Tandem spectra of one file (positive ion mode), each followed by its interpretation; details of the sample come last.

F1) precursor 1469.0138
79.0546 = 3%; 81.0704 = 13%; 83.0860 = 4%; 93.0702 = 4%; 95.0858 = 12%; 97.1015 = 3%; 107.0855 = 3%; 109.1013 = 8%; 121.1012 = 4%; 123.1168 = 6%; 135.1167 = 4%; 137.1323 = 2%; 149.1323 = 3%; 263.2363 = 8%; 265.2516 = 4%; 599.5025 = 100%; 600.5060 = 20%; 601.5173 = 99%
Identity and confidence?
Ion formula C81H148NO17P2+; adduct and structure open. Much of the strong signal is not assigned to this ion. Observed at 950 s. Collision energy 25.

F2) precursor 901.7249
81.0703 = 4% = C6H9+; 82.0735 = 1%; 93.0700 = 1% = C7H9+; 95.0859 = 3% = C7H11+; 107.0855 = 1% = C8H11+; 109.1013 = 2% = C8H13+; 121.1012 = 1% = C9H13+; 123.1170 = 1% = C9H15+; 263.2367 = 1% = C18H31O+; 303.2282 = 1%; 599.5029 = 10%; 600.5042 = 1%; 601.5094 = 3%; 602.5134 = 6%; 603.5157 = 7% = C42H67O2+; 604.5185 = 3% = C40H69NaO2+•; 621.4846 = 20% = C39H66NaO4+; 901.7233 = 100% = C57H98NaO6+ precursor
What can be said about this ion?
Ion formula probably C57H98NaO6+. Observed at 952 s. Collision energy 25.

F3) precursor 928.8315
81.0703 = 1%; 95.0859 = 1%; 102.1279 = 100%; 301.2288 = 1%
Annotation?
Ion formula probably C59H110NO6+. Observed at 953 s. Collision energy 25.

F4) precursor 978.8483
88.1125 = 3%; 102.1279 = 100% = C6H16N+; 301.2055 = 1%; 301.2489 = 1%
Best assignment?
Ion formula C63H112NO6+; adduct and structure open. This scan alone may not settle the call. Observed at 954 s. Collision energy 25.

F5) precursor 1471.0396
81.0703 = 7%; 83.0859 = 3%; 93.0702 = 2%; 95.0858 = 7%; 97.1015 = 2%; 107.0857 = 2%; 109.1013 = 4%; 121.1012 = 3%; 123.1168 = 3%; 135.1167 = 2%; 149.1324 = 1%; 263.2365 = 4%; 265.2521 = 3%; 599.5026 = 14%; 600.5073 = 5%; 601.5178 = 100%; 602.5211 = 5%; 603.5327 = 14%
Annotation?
Ion formula C81H150NO17P2+; adduct and structure open. Much of the strong signal is not assigned to this ion. Observed at 954 s. Collision energy 25.

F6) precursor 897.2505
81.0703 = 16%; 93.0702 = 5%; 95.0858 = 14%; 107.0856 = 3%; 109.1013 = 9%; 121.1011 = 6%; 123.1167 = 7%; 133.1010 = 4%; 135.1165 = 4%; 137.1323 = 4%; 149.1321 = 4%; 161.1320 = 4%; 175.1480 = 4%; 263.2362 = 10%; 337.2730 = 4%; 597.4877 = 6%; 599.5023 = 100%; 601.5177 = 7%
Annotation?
Low-mass fragments fit 123.1167 C9H15+, 121.1011 C9H13+, 109.1013 C8H13+, 95.0858 C7H11+, 93.0702 C7H9+, 81.0703 C6H9+. No confident formula. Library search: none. The spectrum may be mixed. Observed at 954 s. Collision energy 25.

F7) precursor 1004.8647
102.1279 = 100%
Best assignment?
Ion formula probably C65H114NO6+. This scan alone may not settle the call. Observed at 955 s. Collision energy 25.

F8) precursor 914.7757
81.0704 = 6% = C6H9+; 83.0860 = 4% = C6H11+; 88.1125 = 13%; 95.0858 = 7% = C7H11+; 97.1014 = 4%; 109.1012 = 5% = C8H13+; 111.1170 = 2%; 121.1011 = 4% = C9H13+; 123.1168 = 3%; 135.1167 = 4% = C10H15+; 149.1324 = 2%; 247.2415 = 2%; 265.2518 = 7%; 339.2877 = 2%; 599.5040 = 4%; 601.5187 = 12% = C39H69O4+; 603.5338 = 100% = C39H71O4+; 615.4962 = 3%
Which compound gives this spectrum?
Ion formula probably C57H104NO7+. Observed at 956 s. Collision energy 25.

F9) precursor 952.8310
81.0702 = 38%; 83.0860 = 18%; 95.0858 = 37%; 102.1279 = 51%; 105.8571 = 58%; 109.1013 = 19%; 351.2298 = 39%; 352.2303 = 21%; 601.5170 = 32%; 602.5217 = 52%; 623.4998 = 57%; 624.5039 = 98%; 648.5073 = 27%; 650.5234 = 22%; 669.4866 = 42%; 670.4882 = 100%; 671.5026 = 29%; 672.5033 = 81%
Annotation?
Ion formula probably C61H110NO6+. This scan alone may not settle the call. Observed at 956 s. Collision energy 25.

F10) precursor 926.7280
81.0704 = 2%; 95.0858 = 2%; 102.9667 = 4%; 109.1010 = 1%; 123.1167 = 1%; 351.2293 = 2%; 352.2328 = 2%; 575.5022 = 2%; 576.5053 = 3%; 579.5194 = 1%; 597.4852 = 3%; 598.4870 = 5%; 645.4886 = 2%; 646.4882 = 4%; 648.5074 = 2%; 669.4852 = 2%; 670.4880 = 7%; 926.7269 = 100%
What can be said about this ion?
Ion formula probably C59H98NaO6+. What was isolated is the M+1 isotope of that ion. The spectrum may be mixed. Observed at 957 s. Collision energy 25.

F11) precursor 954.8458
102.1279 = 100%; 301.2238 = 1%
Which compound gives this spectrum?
Ion formula probably C61H112NO6+. Likely class: Glycerolipids. Observed at 957 s. Collision energy 25.

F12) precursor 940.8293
81.0704 = 1%; 88.0764 = 2%; 88.1124 = 100%; 95.0857 = 2%; 577.5215 = 2%; 599.5029 = 1%; 629.5502 = 11% = C41H73O4+
What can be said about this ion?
Ion formula probably C60H110NO6+. Observed at 958 s. Collision energy 25.

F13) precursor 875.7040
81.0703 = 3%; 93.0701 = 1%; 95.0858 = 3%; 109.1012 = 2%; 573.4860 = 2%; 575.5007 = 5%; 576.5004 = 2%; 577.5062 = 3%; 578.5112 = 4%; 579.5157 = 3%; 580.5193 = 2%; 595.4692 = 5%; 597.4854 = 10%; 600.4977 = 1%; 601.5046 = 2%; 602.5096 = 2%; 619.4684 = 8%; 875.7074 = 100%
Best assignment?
Low-mass fragments fit 109.1012 C8H13+, 95.0858 C7H11+, 93.0701 C7H9+, 81.0703 C6H9+. No confident formula. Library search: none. Observed at 959 s. Collision energy 25.

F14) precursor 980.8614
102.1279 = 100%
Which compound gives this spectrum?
Ion formula probably C63H114NO6+. This scan alone may not settle the call. Observed at 960 s. Collision energy 25.

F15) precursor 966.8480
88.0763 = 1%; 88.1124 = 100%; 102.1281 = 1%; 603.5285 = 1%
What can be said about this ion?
Ion formula probably C62H112NO6+. Observed at 960 s. Collision energy 25.

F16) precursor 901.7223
81.0703 = 3% = C6H9+; 93.0700 = 1% = C7H9+; 95.0857 = 2% = C7H11+; 107.0855 = 1% = C8H11+; 109.1013 = 1% = C8H13+; 121.1012 = 1% = C9H13+; 291.2311 = 1%; 597.4857 = 2% = C37H66NaO4+; 599.5009 = 4% = C37H68NaO4+; 601.5143 = 5%; 602.5118 = 4%; 603.5190 = 3%; 604.5237 = 3% = C42H68O2+•; 605.5312 = 2% = C42H69O2+; 619.4684 = 5% = C39H64NaO4+; 621.4847 = 9% = C39H66NaO4+; 623.5010 = 5% = C39H68NaO4+; 901.7230 = 100% = C57H98NaO6+ precursor
Identity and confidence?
Likely formula C57H98O6 ([M+Na]+, ion C57H98NaO6+). Observed at 960 s. Collision energy 25.

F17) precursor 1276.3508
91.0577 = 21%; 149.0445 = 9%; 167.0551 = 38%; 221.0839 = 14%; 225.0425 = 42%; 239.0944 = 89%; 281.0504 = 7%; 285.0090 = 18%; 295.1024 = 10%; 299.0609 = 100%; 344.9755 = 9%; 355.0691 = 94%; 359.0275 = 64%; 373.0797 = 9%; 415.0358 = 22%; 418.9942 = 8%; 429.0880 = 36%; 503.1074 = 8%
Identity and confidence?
Reads as siloxane background ion. Observed at 961 s. Collision energy 25.

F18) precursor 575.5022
79.0547 = 3% = C6H7+; 81.0703 = 21% = C6H9+; 83.0859 = 9% = C6H11+; 85.1016 = 7% = C6H13+; 93.0701 = 4% = C7H9+; 95.0858 = 23% = C7H11+; 97.1014 = 6% = C7H13+; 107.0857 = 3% = C8H11+; 109.1013 = 14% = C8H13+; 121.1011 = 5% = C9H13+; 123.1168 = 9% = C9H15+; 133.1008 = 2% = C10H13+; 135.1165 = 4% = C10H15+; 137.1322 = 5% = C10H17+; 147.1165 = 3% = C11H15+; 239.2362 = 7%; 263.2362 = 6% = C18H31O+; 575.5017 = 100% = C37H67O4+ precursor
Annotation?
Ion formula probably C37H67O4+. The call may need more than this one scan. Observed at 961 s. Collision energy 25.

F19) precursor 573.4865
79.0547 = 7% = C6H7+; 81.0703 = 23% = C6H9+; 83.0859 = 11% = C6H11+; 85.1016 = 7% = C6H13+; 93.0702 = 13% = C7H9+; 95.0858 = 24% = C7H11+; 97.1014 = 7% = C7H13+; 107.0857 = 9% = C8H11+; 109.1013 = 13% = C8H13+; 121.1012 = 13% = C9H13+; 123.1168 = 9% = C9H15+; 135.1166 = 10% = C10H15+; 137.1323 = 5% = C10H17+; 149.1322 = 5% = C11H17+; 163.1479 = 7% = C12H19+; 239.2366 = 5% = C16H31O+; 313.2728 = 17%; 573.4859 = 100% = C37H65O4+ precursor
What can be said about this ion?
Ion formula probably C37H65O4+. Observed at 961 s. Collision energy 25.

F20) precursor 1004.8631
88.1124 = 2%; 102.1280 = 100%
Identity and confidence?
Ion formula probably C65H114NO6+. Observed at 963 s. Collision energy 25.

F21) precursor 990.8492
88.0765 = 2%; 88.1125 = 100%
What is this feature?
Ion formula probably C64H112NO6+. Likely class: Glycerolipids. This scan alone may not settle the call. Observed at 963 s. Collision energy 25.

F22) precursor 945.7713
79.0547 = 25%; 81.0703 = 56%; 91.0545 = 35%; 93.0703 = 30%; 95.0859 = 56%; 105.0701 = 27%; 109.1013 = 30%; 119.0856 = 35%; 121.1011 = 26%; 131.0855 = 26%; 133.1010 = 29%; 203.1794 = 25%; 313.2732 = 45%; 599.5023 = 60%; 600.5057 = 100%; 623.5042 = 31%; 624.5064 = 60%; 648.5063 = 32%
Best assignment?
Ion formula C61H102NO6+; adduct and structure open. What was isolated is the M+1 isotope of that ion. Observed at 963 s. Collision energy 25.

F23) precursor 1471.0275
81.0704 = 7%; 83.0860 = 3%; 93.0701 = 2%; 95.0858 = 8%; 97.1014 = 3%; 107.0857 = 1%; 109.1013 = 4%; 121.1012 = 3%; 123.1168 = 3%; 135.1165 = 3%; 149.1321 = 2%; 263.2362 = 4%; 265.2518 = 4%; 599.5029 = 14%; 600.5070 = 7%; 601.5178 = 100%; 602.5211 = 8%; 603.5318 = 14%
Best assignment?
Ion formula C81H150NO17P2+; adduct and structure open. Much of the strong signal is not assigned to this ion. Observed at 963 s. Collision energy 25.

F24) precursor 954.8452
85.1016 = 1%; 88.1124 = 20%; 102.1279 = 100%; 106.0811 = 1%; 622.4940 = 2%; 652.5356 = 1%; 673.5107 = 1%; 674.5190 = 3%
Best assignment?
Ion formula probably C61H112NO6+. Observed at 963 s. Collision energy 25.

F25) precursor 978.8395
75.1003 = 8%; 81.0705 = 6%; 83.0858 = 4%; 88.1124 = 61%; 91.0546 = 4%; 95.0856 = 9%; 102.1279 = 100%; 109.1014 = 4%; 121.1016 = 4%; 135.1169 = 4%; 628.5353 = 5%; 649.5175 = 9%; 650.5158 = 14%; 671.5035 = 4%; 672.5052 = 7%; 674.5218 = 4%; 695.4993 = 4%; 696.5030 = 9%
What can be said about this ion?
Ion formula probably C63H110NO6+. What was isolated is the M+2 isotope of that ion. Observed at 964 s. Collision energy 25.

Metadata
Instrument: Thermo Q Exactive Plus Orbitrap
Run details: method: positive mode, reversed phase C18; run type: pooled QC; chromatography: Reversed phase; ACQUITY UPLC CSH C18 (100 x 2.1mm,1.7um); material: Liver
Data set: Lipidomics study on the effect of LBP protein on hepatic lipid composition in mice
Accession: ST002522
